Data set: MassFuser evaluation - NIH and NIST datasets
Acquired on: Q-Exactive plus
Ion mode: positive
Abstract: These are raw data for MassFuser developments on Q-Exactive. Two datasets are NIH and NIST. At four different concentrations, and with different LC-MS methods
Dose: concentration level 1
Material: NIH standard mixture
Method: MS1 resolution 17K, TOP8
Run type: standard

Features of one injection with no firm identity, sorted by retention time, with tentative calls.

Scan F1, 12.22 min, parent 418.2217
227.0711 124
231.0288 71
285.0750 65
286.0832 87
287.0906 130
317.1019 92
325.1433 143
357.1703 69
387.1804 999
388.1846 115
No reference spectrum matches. Formula candidates: C23H32NO6+ 0.58. Under C23H32NO6+: assigned ions: 387.1804 C22H27O6+, 357.1703 C21H25O5+, 325.1433 C20H21O4+, 317.1019 C17H17O6+, 287.0906 C16H15O5+, 231.0288 C12H7O5+, 227.0711 C14H11O3+. Mass differences fit CH5N to 387.1804.

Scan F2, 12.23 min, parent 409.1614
69.0702 32 C5H9+
105.0332 21 C7H5O+
105.0696 13 C8H9+
109.1012 12 C8H13+
188.1519 19
215.1431 17 C15H19O+
216.1464 25
235.0750 17 C16H11O2+
251.0701 119 C16H11O3+
253.0872 17 C16H13O3+
269.0802 20 C16H13O4+
391.1897 73
394.1377 12
409.1615 999 C22H26NaO6+ (precursor)
[M+Na]+ of C22H26O6; a weak lead is (+)Gomisin-M2, COc1cc2c(c(OC)c1OC)-c1c(cc3c(c1O)OCO3)CC(C)C(C)C2 or something close to it. Likely class: Tannins. This ion alone may not settle the call. Confidence 0.51.

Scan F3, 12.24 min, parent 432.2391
69.0701 171 C5H9+
107.0854 115 C8H11+
119.0856 829 C9H11+
135.0802 331 C9H11O+
163.0392 526 C9H7O3+
227.0704 120 C14H11O3+
255.1018 111 C16H15O3+
269.0809 431
287.0913 160 C16H15O5+
299.0910 374
317.1017 105 C17H17O6+
325.1437 148
387.1808 999 C22H27O6+ (loss of C2H7N)
388.1831 120
Tentative composition C24H34NO6+. A better scan would help confirm this. Confidence 0.55.

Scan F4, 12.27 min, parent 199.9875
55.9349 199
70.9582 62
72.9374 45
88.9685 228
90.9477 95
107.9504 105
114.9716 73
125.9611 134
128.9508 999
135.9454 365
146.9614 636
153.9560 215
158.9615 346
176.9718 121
Reads as inorganic or metal-containing ion. Confidence 0.80.

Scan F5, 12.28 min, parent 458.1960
79.0215 34
95.0129 47 C5H3O2+
109.1013 29 C8H13+
161.0599 35 C10H9O2+
250.0857 35 C16H12NO2+
320.1646 119 C21H22NO2+
338.1747 64 C21H24NO3+
369.0998 35 C23H15NO4+•
370.1071 26 C23H16NO4+ (loss of C5H12O)
386.1765 13 C25H24NO3+ (loss of C3H4O2)
422.1750 13 C28H24NO3+ (loss of 2 H2O)
440.1855 219 C28H26NO4+ (loss of H2O)
441.1892 38
458.1961 999 C28H28NO5+ (precursor)
Tentative composition C28H28NO5+. Confidence 0.67.

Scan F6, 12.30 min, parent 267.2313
67.0546 294 C5H7+
69.0702 284 C5H9+
81.0700 479 C6H9+
87.0441 999 C4H7O2+
91.0542 282 C7H7+
93.0699 289 C7H9+
95.0856 527 C7H11+
107.0856 361 C8H11+
109.1012 308 C8H13+
121.1010 345 C9H13+
135.1169 364 C10H15+
214.0932 655
220.9063 452
223.0987 589
Tentative composition C17H31O2+. Confidence 0.54.

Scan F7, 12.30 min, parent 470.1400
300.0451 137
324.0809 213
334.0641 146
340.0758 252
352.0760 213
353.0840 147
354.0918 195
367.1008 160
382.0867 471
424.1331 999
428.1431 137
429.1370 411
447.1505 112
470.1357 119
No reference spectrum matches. Formula candidates: C19H24N3O11+ 0.51. Top candidate: [M+H]+ of C19H23N3O11. Under C19H24N3O11+: fragments: 424.1331 C18H22N3O9+, 382.0867 C15H16N3O9+, 354.0918 C14H16N3O8+, 353.0840 C11H17N2O11+, 352.0760 C14H14N3O8+, 340.0758 C13H14N3O8+, 324.0809 C13H14N3O7+, 300.0451 C10H10N3O8+. Mass differences fit CH2O2 to 424.1331, C6H10O4 to 324.0809.

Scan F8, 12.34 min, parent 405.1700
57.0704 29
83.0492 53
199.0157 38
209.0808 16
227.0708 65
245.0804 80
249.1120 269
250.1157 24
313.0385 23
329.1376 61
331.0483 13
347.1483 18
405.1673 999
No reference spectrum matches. Formula: undetermined. By mass alone: 83.0492 C5H7O+, 57.0704 C4H9+.

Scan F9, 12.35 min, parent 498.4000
57.0704 226 C4H9+
71.0857 204 C5H11+
85.1013 227 C6H13+
89.0597 999 C4H9O2+
117.0910 59 C6H13O2+
133.0859 497 C6H13O3+
177.1122 152 C8H17O4+
243.2313 62 C15H31O2+
[M+NH4]+ of C25H52O8; a weak lead is CCCCCCCCCCCOCCOCCOCCOCCOCCOCCOCCO or something close to it. Confidence 0.69.
Chance of each structure for C25H52O8 [M+NH4]+: CCCCCCCCCCCOCCOCCOCCOCCOCCOCCOCCO 69%; not listed 31%

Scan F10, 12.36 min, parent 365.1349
69.0702 387 C5H9+
137.0231 131 C7H5O3+
147.0442 96 C9H7O2+
160.1729 19
206.9283 27
224.9392 29
257.0805 419 C15H13O4+
258.0840 67
295.0276 30
313.0377 245
314.0442 23
331.0482 264
332.0526 36
365.1361 999 C20H22NaO5+ (precursor)
Tentative composition C20H22NaO5+. This ion alone may not settle the call. Confidence 0.51.

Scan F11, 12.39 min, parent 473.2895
85.0649 87 C5H9O+
107.0855 78 C8H11+
119.0856 83 C9H11+
125.0962 89 C8H13O+
143.1068 130 C8H15O2+
165.0548 245 C9H9O3+
187.1484 79 C14H19+
205.1588 272 C14H21O+
223.1694 400 C14H23O2+
231.1017 135 C14H15O3+
359.1857 171 C21H27O5+
377.1960 118 C21H29O6+ (loss of C7H12)
389.2325 999 C23H33O5+ (loss of C5H8O)
390.2359 126
C28H41O6+; most likely C28H40O6 as [M+H]+. No structure assigned. Confidence 0.79.
Chance of each structure for C28H40O6 [M+H]+: Cochlioquinone b, CCC(C)C(=O)C(C)C1=CC(=O)C2=C(OC3(C)CCC4OC(C(C)(C)O)CCC4(C)C3C2)C1=O 30%; CCC(C)C(=O)C(C)C1=CC(=O)C2=C(OC3(C)CCC4OC(C)(C)C(O)CCC4(C)C3C2)C1=O 8%; not listed 62%

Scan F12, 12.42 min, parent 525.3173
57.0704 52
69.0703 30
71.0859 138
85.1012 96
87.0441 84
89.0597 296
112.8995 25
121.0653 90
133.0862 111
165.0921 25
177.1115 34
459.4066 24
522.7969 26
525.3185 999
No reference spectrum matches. Formula candidates: C25H50O9P+ 0.49; C27H45N2O8+ 0.32. By mass alone: 133.0862 C6H13O3+, 121.0653 C8H9O+, 89.0597 C4H9O2+, 87.0441 C4H7O2+, 85.1012 C6H13+, 71.0859 C5H11+, 69.0703 C5H9+, 57.0704 C4H9+. Often a marker: 133.0862 (polyethylene glycol unit), 89.0597 (polyethylene glycol unit); isomers are possible.

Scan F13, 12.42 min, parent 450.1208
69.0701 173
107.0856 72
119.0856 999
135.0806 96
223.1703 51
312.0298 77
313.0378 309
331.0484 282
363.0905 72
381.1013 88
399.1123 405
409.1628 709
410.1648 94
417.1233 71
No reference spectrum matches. Formula: undetermined. By mass alone: 135.0806 C9H11O+, 119.0856 C9H11+, 107.0856 C8H11+, 69.0701 C5H9+.

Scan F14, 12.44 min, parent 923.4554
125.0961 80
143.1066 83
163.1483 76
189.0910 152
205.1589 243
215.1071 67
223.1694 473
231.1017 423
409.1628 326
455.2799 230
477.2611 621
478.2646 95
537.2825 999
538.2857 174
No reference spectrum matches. Formula: undetermined. By mass alone: 163.1483 C12H19+, 125.0961 C8H13O+.

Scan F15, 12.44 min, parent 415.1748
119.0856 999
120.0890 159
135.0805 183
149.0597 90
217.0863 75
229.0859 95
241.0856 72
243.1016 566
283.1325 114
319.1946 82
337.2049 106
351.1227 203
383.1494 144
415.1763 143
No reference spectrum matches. Formula candidates: C23H27O7+ 0.79. Under C23H27O7+: fragment formulas: 383.1494 C22H23O6+, 351.1227 C21H19O5+, 283.1325 C18H19O3+, 243.1016 C15H15O3+, 241.0856 C15H13O3+, 229.0859 C14H13O3+, 217.0863 C13H13O3+, 149.0597 C9H9O2+, 135.0805 C9H11O+, 119.0856 C9H11+. Mass differences fit CH4O to 383.1494, C5H8O4 to 283.1325.

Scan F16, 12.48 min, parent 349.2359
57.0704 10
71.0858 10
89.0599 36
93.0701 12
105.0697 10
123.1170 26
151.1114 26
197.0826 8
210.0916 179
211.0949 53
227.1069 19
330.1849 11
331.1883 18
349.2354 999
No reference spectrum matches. Formula: undetermined. By mass alone: 123.1170 C9H15+, 105.0697 C8H9+, 93.0701 C7H9+, 89.0599 C4H9O2+, 71.0858 C5H11+, 57.0704 C4H9+. Often a marker: 89.0599 (polyethylene glycol unit); isomers are possible.

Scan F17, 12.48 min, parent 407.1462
57.0703 76 C4H9+
137.0234 999 C7H5O3+
227.0709 88 C14H11O3+
245.0800 93 C14H13O4+
267.1016 146 C17H15O3+
295.0952 53 C18H15O4+
323.0912 200 C19H15O5+ (loss of C5H8O)
329.1384 84
333.2528 58
338.0782 62
351.0865 516 C20H15O6+ (loss of C4H8)
352.0914 67
361.2309 58
407.1475 939 C24H23O6+ (precursor)
Tentative composition C24H23O6+. Confidence 0.87.

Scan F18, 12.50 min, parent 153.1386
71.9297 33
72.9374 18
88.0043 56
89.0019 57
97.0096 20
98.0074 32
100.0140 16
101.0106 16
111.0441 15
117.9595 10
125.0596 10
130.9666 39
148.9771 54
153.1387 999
Tentative composition C9H17N2+. This ion alone may not settle the call.

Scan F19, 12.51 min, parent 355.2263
95.0855 51 C7H11+
107.0856 68 C8H11+
109.1013 49 C8H13+
121.1014 106 C9H13+
135.1170 74 C10H15+
163.0389 57 C9H7O3+
165.0548 999 C9H9O3+
166.0583 57
177.1641 103 C13H21+
179.0704 64 C10H11O3+
191.1797 51 C14H23+
286.0832 302
287.0851 44
355.2282 108 C23H31O3+ (precursor)
[M+H-H2O]+ of C23H32O4; a weak lead is LL-Z1272.Episilon, CC(=CCc1c(O)cc(C)c(C=O)c1O)CCC1(C)C(C)CCC(=O)C1C or something close to it. Confidence 0.60.
Chance of each structure for C23H32O4 [M+H-H2O]+: LL-Z1272.Episilon, CC(=CCc1c(O)cc(C)c(C=O)c1O)CCC1(C)C(C)CCC(=O)C1C 33%; not listed 67%

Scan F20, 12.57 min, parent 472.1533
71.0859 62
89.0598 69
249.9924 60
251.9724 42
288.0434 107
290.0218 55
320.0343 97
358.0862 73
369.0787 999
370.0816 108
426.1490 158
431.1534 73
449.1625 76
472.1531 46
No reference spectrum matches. Formula candidates: C23H26N3O6S+ 0.79. Top candidate: [M+H]+ of C23H25N3O6S. Under C23H26N3O6S+: peaks explained: 426.1490 C22H24N3O4S+, 369.0787 C20H17O5S+, 358.0862 C17H16N3O4S+, 320.0343 C13H10N3O5S+, 290.0218 C12H8N3O4S+, 288.0434 C13H10N3O3S+, 71.0859 C5H11+. Mass differences fit CH2O2 to 426.1490.

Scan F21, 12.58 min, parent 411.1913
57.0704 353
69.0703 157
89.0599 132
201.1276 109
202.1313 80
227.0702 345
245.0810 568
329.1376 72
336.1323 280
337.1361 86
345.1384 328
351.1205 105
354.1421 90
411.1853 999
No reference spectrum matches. Formula: undetermined. By mass alone: 89.0599 C4H9O2+, 69.0703 C5H9+, 57.0704 C4H9+. Often a marker: 89.0599 (polyethylene glycol unit); isomers are possible.

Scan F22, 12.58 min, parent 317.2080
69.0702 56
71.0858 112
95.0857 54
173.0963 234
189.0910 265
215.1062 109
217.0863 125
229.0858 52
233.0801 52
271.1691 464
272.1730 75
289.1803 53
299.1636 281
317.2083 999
Composition C18H30NaO3+; not identified further. This ion alone may not settle the call.

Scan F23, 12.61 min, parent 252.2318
55.0548 175 C4H7+
57.0704 543 C4H9+
67.0546 287 C5H7+
69.0703 311 C5H9+
81.0701 524 C6H9+
83.0857 350 C6H11+
93.0699 144 C7H9+
95.0856 552 C7H11+
97.1013 397 C7H13+
109.1013 212 C8H13+
121.1014 212 C9H13+
135.1168 190 C10H15+
137.1326 155 C10H17+
252.2321 999 C16H30NO+ (precursor)
A weak lead: FA 12:2 amide of isobutylamine, C16H29NO, [M+H]+. Confidence 0.50.

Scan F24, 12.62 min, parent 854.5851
57.0704 133 C4H9+
71.0859 329 C5H11+
85.1014 205 C6H13+
87.0442 299 C4H7O2+
89.0598 999 C4H9O2+
121.0649 97 C8H9O+
131.0703 98 C6H11O3+
133.0861 527 C6H13O3+
147.0806 59 C10H11O+
149.0958 50 C10H13O+
177.1125 137 C8H17O4+
247.2058 162 C17H27O+
291.2315 192 C19H31O2+
447.3482 52 C28H47O4+
[M+NH4]+ of C43H80O15; a weak lead is CCCCCCCCCc1ccc(OCCOCCOCCOCCOCCOCCOCCOCCOCCOCCOCCOCCOCCOCCO)cc1 or something close to it. Likely class: Phenol ethers. Confidence 0.52.
Chance of each structure for C43H80O15 [M+NH4]+: CCCCCCCCCc1ccc(OCCOCCOCCOCCOCCOCCOCCOCCOCCOCCOCCOCCOCCOCCO)cc1 33%; CCC(C)CCC(CC)c1ccc(OCCOCCOCCOCCOCCOCCOCCOCCOCCOCCOCCOCCOCCOCCO)cc1 6%; CCCCCCC(C)(C)c1ccc(OCCOCCOCCOCCOCCOCCOCCOCCOCCOCCOCCOCCOCCOCCO)cc1 4%; not listed 57%

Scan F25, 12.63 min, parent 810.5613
57.0704 149 C4H9+
71.0859 376 C5H11+
85.1013 216 C6H13+
87.0442 265 C4H7O2+
89.0598 999 C4H9O2+
121.0648 108 C8H9O+
131.0708 92 C6H11O3+
133.0861 518 C6H13O3+
147.0804 90 C10H11O+
149.0965 52 C10H13O+
177.1123 116 C8H17O4+
247.2055 186 C17H27O+
291.2316 197 C19H31O2+
447.3468 57
[M+NH4]+ of C41H76O14; a weak lead is CCCCCCCCCc1ccc(OCCOCCOCCOCCOCCOCCOCCOCCOCCOCCOCCOCCOCCO)cc1 or something close to it. Confidence 0.52.
Chance of each structure for C41H76O14 [M+NH4]+: CCCCCCCCCc1ccc(OCCOCCOCCOCCOCCOCCOCCOCCOCCOCCOCCOCCOCCO)cc1 23%; CCCCCCC(C)(C)c1ccc(OCCOCCOCCOCCOCCOCCOCCOCCOCCOCCOCCOCCOCCO)cc1 5%; CCC(C)CCC(CC)c1ccc(OCCOCCOCCOCCOCCOCCOCCOCCOCCOCCOCCOCCOCCO)cc1 5%; CCCCCC(C)(CC)c1ccc(OCCOCCOCCOCCOCCOCCOCCOCCOCCOCCOCCOCCOCCO)cc1 3%; not listed 64%

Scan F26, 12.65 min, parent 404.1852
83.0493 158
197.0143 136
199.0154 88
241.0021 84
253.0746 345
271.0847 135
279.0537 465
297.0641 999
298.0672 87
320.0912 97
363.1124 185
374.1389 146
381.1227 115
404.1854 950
Composition C25H26NO4+; not identified further. A better scan would help confirm this.

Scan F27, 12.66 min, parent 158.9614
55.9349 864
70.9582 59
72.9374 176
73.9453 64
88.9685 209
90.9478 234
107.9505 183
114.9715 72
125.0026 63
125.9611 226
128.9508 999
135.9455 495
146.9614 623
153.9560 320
Reads as inorganic or metal-containing ion. Confidence 0.80.

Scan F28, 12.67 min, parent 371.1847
157.1015 72 C12H13+
165.0548 69 C9H9O3+
177.1275 51 C12H17O+
189.0548 49 C11H9O3+
201.0912 58 C13H13O2+
203.0704 116 C12H11O3+
229.0862 999 C14H13O3+
230.0894 78
311.1640 49 C20H23O3+ (loss of C2H4O2)
311.1992 228
329.1747 108 C20H25O4+ (loss of C2H2O)
371.1855 177 C22H27O5+ (precursor)
C22H27O5+; most likely C22H26O5 as [M+H]+. No structure assigned. Confidence 0.85.

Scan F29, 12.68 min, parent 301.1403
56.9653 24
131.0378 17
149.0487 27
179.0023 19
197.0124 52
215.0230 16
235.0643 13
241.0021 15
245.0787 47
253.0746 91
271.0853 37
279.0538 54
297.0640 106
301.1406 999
Composition C16H22NaO4+; not identified further. This ion alone may not settle the call.
